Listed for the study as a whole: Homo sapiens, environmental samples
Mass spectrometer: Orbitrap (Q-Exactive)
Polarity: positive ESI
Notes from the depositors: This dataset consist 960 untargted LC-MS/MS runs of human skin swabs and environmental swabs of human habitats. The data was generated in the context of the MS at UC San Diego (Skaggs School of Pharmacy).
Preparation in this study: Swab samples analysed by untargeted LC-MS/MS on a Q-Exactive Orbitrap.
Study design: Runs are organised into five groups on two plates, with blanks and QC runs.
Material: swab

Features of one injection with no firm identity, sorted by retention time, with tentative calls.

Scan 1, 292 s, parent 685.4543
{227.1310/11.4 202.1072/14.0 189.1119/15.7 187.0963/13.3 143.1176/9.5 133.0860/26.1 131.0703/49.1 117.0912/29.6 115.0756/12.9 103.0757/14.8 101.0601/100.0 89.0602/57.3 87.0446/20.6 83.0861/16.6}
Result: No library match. Formula candidates: C36H66N2O8P+ (score 0.13, explains 100%). Fragments with one fitting formula: 117.0912 C6H13O2+, 115.0756 C6H11O2+, 103.0757 C5H11O2+, 101.0601 C5H9O2+, 89.0602 C4H9O2+, 87.0446 C4H7O2+, 83.0861 C6H11+.

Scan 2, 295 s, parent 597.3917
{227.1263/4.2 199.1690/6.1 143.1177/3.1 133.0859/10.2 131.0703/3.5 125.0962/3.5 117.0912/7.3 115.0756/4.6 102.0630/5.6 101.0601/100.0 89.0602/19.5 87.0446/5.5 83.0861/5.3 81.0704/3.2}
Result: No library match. Formula: undetermined. Fragments with one fitting formula: 117.0912 C6H13O2+, 101.0601 C5H9O2+, 89.0602 C4H9O2+, 87.0446 C4H7O2+, 83.0861 C6H11+.

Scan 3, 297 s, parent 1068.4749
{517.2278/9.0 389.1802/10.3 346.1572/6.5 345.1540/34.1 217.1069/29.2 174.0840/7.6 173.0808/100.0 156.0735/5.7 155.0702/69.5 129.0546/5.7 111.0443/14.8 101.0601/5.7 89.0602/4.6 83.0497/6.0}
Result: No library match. Formula: undetermined. Fragments with one fitting formula: 111.0443 C6H7O2+, 101.0601 C5H9O2+, 83.0497 C5H7O+.

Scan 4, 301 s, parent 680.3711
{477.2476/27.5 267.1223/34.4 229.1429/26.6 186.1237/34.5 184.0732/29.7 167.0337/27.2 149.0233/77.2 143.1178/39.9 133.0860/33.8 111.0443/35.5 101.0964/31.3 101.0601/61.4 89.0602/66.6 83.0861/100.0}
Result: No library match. Formula: undetermined. Fragments with one fitting formula: 111.0443 C6H7O2+, 101.0964 C6H13O+, 101.0601 C5H9O2+, 89.0602 C4H9O2+, 83.0861 C6H11+.

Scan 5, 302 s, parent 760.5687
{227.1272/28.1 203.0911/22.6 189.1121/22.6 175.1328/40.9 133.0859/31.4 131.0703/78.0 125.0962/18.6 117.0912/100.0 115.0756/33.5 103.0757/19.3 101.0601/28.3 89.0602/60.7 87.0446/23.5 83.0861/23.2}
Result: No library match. Formula: undetermined. Fragments with one fitting formula: 125.0962 C8H13O+, 117.0912 C6H13O2+, 115.0756 C6H11O2+, 103.0757 C5H11O2+, 101.0601 C5H9O2+, 89.0602 C4H9O2+, 87.0446 C4H7O2+, 83.0861 C6H11+.

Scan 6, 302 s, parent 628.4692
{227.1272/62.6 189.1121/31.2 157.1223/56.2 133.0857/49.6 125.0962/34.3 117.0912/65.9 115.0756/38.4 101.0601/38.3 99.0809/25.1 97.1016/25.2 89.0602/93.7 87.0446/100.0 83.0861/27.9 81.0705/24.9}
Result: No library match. Formula: undetermined. Fragments with one fitting formula: 125.0962 C8H13O+, 117.0912 C6H13O2+, 115.0756 C6H11O2+, 101.0601 C5H9O2+, 99.0809 C6H11O+, 97.1016 C7H13+, 89.0602 C4H9O2+, 87.0446 C4H7O2+, 83.0861 C6H11+, 81.0705 C6H9+.

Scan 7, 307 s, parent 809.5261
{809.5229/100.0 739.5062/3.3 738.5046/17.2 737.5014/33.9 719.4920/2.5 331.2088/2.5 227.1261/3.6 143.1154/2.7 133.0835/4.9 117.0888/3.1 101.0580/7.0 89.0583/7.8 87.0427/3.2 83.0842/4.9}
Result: Tentative composition C39H78NaO15+. This ion alone may not settle the call.

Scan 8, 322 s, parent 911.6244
{911.6268/100.0(precursor) 291.2316/1.8(C19H31O2+) 247.2055/1.8(C17H27O+) 147.0652/1.1(C6H11O4+) 133.0860/3.9 131.0704/2.0(C6H11O3+) 121.0650/1.1(C8H9O+) 117.0912/1.4(C6H13O2+) 103.0393/8.9(C4H7O3+) 101.0600/2.6(C5H9O2+) 89.0602/5.5(C4H9O2+) 87.0446/4.8(C4H7O2+) 85.1017/1.3(C6H13+) 83.0860/1.6(C6H11+)}
Result: [M+Na]+ of C45H92O16; best candidate, uncertain: CC(O)COC(C)COC(C)COC(C)COC(C)COC(C)COC(C)COC(C)COC(C)COC(C)COC(C)COC(C)COC(C)COC(C)COC(C)CO. Class: Organooxygen compounds. This ion alone may not settle the call.

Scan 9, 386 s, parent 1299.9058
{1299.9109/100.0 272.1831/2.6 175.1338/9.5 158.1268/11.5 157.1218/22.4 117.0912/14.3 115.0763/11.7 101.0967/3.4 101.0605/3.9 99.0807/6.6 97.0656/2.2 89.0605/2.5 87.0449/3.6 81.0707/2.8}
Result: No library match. Formula: undetermined. Fragments with one fitting formula: 117.0912 C6H13O2+, 101.0967 C6H13O+, 101.0605 C5H9O2+, 99.0807 C6H11O+, 97.0656 C6H9O+, 89.0605 C4H9O2+, 87.0449 C4H7O2+, 81.0707 C6H9+.

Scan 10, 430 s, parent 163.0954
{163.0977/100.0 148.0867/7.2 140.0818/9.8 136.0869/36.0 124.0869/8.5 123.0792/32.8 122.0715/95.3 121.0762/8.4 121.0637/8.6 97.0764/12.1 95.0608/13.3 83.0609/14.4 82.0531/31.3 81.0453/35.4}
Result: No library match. Formula: undetermined. Fragments with one fitting formula: 124.0869 C6H10N3+, 97.0764 C5H9N2+, 95.0608 C5H7N2+, 83.0609 C4H7N2+, 81.0453 C4H5N2+.

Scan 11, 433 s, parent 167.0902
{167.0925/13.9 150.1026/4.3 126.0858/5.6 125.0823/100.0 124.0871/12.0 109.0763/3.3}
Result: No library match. Formula candidates: C5H12N4NaO+ (score 0.09, explains 50%). Fragments with one fitting formula: 125.0823 C5H9N4+.

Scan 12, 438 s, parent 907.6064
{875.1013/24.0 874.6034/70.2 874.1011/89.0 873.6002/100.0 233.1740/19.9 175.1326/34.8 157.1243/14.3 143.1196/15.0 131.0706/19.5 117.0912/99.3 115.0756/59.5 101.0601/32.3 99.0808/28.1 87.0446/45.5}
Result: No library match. Formula: undetermined. Fragments with one fitting formula: 131.0706 C6H11O3+, 117.0912 C6H13O2+, 115.0756 C6H11O2+, 101.0601 C5H9O2+, 99.0808 C6H11O+, 87.0446 C4H7O2+.

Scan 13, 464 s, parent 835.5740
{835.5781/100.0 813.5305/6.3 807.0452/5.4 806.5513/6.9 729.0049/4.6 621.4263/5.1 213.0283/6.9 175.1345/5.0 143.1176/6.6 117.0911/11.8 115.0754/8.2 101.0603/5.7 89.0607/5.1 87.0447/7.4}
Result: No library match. Formula: undetermined. Fragments with one fitting formula: 117.0911 C6H13O2+, 115.0754 C6H11O2+, 101.0603 C5H9O2+, 87.0447 C4H7O2+.

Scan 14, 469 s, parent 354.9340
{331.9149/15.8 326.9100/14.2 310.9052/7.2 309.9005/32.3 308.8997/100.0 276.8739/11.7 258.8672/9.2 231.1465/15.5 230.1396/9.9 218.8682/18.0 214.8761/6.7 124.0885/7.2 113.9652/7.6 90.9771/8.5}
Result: Reads as inorganic or metal-containing ion.
